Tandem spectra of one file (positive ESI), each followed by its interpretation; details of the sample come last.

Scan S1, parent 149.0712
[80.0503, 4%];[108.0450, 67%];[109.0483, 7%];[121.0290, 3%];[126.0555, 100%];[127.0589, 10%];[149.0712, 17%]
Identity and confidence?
The ion is C8H9N2O+. Some main peaks are unassigned, so the spectrum may be mixed. RT 1240 s.

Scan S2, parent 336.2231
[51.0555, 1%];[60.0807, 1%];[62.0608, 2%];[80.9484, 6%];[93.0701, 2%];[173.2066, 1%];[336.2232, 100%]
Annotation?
Small ions: 93.0701 C7H9+, 62.0608 C2H8NO+, 60.0807 C3H10N+. RT 1241 s.

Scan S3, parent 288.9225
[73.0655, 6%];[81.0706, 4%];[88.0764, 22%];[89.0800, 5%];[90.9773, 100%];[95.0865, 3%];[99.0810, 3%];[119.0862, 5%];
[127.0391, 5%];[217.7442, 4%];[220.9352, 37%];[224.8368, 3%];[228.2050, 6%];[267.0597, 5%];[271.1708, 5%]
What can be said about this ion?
Likely inorganic or metal-containing ion. This scan alone may not settle the call. RT 1243 s.

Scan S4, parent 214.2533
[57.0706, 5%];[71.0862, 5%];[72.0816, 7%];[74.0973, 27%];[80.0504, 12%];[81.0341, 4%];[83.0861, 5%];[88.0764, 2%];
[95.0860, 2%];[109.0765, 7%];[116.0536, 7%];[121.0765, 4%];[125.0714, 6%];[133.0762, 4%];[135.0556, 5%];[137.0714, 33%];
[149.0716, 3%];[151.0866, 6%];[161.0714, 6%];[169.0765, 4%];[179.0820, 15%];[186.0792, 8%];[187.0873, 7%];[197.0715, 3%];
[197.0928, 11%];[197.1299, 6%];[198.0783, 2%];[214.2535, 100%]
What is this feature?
Ion C14H32N+, likely [M+H]+ of C14H31N; structure open. RT 1244 s.

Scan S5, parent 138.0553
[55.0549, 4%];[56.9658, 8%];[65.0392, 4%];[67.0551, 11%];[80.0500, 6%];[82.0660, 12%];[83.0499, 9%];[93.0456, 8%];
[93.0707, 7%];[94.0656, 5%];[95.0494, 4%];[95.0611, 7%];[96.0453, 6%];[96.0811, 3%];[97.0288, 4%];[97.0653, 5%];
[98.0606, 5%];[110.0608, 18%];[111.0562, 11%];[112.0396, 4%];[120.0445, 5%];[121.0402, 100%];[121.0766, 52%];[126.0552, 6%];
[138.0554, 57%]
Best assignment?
Best ion formula, uncertain: C7H8NO2+. May be an in-source fragment. Some main peaks are unassigned, so the spectrum may be mixed. RT 1245 s.

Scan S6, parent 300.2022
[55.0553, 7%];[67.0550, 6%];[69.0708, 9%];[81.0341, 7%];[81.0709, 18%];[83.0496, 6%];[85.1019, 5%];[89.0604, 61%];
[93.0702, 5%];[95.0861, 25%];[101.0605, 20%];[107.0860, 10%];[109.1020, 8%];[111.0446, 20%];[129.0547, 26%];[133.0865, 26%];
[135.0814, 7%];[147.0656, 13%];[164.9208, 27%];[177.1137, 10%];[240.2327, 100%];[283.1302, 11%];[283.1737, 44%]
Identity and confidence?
The ion is C12H30NO7+. RT 1249 s.
Annotated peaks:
147.0656 C6H11O4+
135.0814 C9H11O+
133.0865 C6H13O3+
129.0547 C6H9O3+
111.0446 C6H7O2+
109.1020 C8H13+
107.0860 C8H11+
101.0605 C5H9O2+
95.0861 C7H11+
93.0702 C7H9+
89.0604 C4H9O2+
85.1019 C6H13+
83.0496 C5H7O+
81.0709 C6H9+
81.0341 C5H5O+
69.0708 C5H9+
67.0550 C5H7+
55.0553 C4H7+

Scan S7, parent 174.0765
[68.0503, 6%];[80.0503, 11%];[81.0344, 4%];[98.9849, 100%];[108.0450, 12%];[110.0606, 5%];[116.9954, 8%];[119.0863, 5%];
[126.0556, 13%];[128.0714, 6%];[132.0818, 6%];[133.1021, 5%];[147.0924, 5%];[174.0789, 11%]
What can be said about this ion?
Best ion formula, uncertain: C7H12NO4+. Some main peaks are unassigned, so the spectrum may be mixed. RT 1250 s.

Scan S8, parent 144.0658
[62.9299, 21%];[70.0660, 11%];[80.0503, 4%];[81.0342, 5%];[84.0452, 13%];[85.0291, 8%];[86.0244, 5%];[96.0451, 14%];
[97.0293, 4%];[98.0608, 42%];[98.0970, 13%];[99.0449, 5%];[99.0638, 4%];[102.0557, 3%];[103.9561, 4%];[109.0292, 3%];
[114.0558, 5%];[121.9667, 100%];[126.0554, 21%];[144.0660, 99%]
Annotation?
The ion is C6H10NO3+. RT 1250 s.

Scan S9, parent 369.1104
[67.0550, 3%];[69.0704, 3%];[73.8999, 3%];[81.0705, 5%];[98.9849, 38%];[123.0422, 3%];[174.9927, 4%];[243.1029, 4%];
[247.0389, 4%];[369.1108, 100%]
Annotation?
Small ions: 81.0705 C6H9+, 69.0704 C5H9+, 67.0550 C5H7+. RT 1251 s.

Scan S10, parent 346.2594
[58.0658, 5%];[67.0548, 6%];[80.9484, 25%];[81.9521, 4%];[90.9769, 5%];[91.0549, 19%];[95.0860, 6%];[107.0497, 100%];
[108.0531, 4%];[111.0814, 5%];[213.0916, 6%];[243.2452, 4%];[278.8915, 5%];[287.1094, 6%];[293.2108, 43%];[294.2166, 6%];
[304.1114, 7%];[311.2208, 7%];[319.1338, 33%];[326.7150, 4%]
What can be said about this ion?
Ion C18H36NO5+, likely [M+NH4]+ of C18H32O5; structure open. RT 1252 s.
Annotated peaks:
111.0814 C7H11O+
107.0497 C7H7O+
95.0860 C7H11+
91.0549 C7H7+
67.0548 C5H7+

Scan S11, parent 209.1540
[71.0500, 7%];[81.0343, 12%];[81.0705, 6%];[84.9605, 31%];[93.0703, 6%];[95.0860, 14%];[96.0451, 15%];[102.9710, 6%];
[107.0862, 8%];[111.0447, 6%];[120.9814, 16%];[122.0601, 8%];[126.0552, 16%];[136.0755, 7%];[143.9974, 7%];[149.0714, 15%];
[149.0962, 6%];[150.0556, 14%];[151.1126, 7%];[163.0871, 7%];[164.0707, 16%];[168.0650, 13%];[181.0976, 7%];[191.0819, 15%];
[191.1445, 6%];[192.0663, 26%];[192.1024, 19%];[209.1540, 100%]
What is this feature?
Precursor loses H2O to 191.1445. Small ions: 151.1126 C10H15O+, 111.0447 C6H7O2+, 107.0862 C8H11+, 95.0860 C7H11+, 93.0703 C7H9+, 81.0705 C6H9+, 81.0343 C5H5O+, 71.0500 C4H7O+. RT 1253 s.

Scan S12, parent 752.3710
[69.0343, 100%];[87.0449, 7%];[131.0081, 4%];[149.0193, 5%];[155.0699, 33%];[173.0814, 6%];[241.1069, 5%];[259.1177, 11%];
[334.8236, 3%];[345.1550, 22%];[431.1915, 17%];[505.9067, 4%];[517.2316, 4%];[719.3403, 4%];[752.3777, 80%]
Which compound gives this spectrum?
Ion C34H58NO17+, likely [M+NH4]+ of C34H54O17; structure open. Class: Carboxylic acids and derivatives. RT 1253 s.
Annotated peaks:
752.3777 precursor
517.2316 C24H37O12+
173.0814 C8H13O4+
87.0449 C4H7O2+
69.0343 C4H5O+
Structure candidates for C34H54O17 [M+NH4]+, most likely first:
CCOC(=O)CC(C)OC(=O)CC(C)OC(=O)CC(C)OC(=O)CC(C)OC(=O)CC(C)OC(=O)CC(C)OC(=O)CC(C)OC(=O)CC(C)O (in silico): 22%
none of these: 78%

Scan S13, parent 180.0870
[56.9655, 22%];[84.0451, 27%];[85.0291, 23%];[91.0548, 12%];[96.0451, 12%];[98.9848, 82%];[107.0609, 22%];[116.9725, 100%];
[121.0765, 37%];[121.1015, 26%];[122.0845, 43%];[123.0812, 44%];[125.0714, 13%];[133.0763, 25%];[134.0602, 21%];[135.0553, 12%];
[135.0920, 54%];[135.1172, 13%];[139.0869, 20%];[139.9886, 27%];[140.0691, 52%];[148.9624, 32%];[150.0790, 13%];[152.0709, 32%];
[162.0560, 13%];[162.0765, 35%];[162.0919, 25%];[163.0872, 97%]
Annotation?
Ion C6H14NO5+, likely [M+H]+ of C6H13NO5; structure open. Some main peaks are unassigned, so the spectrum may be mixed. RT 1255 s.

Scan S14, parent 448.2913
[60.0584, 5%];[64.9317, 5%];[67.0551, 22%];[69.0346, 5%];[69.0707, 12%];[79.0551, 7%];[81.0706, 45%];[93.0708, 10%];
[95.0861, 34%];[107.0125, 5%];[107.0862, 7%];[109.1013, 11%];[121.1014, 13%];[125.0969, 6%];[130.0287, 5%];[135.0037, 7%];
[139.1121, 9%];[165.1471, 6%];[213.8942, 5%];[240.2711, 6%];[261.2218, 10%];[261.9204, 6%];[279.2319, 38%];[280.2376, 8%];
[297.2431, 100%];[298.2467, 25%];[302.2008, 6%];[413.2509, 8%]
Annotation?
Ion C22H42NO8+, likely [M+NH4]+ of C22H38O8; structure open. RT 1256 s.
Annotated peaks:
297.2431 C18H33O3+
139.1121 C9H15O+
125.0969 C8H13O+
121.1014 C9H13+
109.1013 C8H13+
107.0862 C8H11+
95.0861 C7H11+
93.0708 C7H9+
81.0706 C6H9+
79.0551 C6H7+
69.0707 C5H9+
69.0346 C4H5O+
67.0551 C5H7+

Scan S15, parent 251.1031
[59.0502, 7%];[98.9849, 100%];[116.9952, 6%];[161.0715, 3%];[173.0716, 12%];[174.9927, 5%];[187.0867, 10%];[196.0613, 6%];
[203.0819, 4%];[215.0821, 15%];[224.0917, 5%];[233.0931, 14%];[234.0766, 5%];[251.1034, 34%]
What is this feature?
Best ion formula, uncertain: C12H15N2O4+. Some main peaks are unassigned, so the spectrum may be mixed. RT 1257 s.

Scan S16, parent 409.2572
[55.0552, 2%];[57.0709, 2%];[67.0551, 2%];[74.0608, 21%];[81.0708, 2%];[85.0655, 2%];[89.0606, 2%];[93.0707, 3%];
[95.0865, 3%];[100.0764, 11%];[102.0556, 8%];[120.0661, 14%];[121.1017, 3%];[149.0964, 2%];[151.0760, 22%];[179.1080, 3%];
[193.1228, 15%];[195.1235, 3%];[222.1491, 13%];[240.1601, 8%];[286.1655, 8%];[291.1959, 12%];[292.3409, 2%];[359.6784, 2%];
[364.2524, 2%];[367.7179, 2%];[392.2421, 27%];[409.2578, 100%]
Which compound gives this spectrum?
Small ions: 149.0964 C10H13O+, 121.1017 C9H13+, 120.0661 C4H10NO3+, 102.0556 C4H8NO2+, 100.0764 C5H10NO+, 95.0865 C7H11+, 93.0707 C7H9+, 89.0606 C4H9O2+, 85.0655 C5H9O+, 81.0708 C6H9+, 74.0608 C3H8NO+, 67.0551 C5H7+. RT 1257 s.

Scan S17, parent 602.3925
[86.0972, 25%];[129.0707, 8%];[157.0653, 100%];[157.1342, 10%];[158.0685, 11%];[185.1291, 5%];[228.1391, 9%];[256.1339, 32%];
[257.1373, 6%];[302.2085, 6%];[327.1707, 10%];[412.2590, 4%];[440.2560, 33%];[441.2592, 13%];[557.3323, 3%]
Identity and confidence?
Small ions: 157.1342 C8H17N2O+, 157.0653 C11H9O+, 129.0707 C10H9+, 86.0972 C5H12N+. Possible markers: 86.0972 (leucine or isoleucine immonium). Candidate ion formulas, none certain: C32H52N5O6+ (score 0.14, explains 91%). RT 1259 s.

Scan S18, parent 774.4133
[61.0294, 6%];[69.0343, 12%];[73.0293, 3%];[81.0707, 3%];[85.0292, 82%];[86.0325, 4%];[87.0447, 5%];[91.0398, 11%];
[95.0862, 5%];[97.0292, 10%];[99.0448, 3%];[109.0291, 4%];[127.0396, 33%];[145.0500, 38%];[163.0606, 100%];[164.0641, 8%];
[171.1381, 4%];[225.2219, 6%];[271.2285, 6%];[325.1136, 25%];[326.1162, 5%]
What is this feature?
Ion C34H64NO18+, likely [M+NH4]+ of C34H60O18; structure open. RT 1259 s.
Annotated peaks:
271.2285 C16H31O3+
225.2219 C15H29O+
163.0606 C6H11O5+
145.0500 C6H9O4+
127.0396 C6H7O3+
109.0291 C6H5O2+
97.0292 C5H5O2+
95.0862 C7H11+
91.0398 C3H7O3+
87.0447 C4H7O2+
85.0292 C4H5O2+
69.0343 C4H5O+
61.0294 C2H5O2+

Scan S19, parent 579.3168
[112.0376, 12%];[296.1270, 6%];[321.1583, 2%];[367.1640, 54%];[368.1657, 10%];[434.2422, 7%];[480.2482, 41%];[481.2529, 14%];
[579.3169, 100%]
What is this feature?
Best ion formula, uncertain: C30H44N4NaO6+. RT 1260 s.
Annotated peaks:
579.3169 precursor
480.2482 C25H35N3NaO5+
296.1270 C16H19NNaO3+
112.0376 C3H7NNaO2+
Structure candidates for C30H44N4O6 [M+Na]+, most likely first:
Turnagainolide B, CCC(C)C1NC(=O)C(C)NC(=O)C(C(C)C)NC(=O)CC(C=Cc2ccccc2)OC(=O)C(C(C)C)NC1=O: 30%
none of these: 70%

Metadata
Organism or sample type: Cyrtopodium glutiniferum
Mass spectrometer: Q Exactive Plus
Preparation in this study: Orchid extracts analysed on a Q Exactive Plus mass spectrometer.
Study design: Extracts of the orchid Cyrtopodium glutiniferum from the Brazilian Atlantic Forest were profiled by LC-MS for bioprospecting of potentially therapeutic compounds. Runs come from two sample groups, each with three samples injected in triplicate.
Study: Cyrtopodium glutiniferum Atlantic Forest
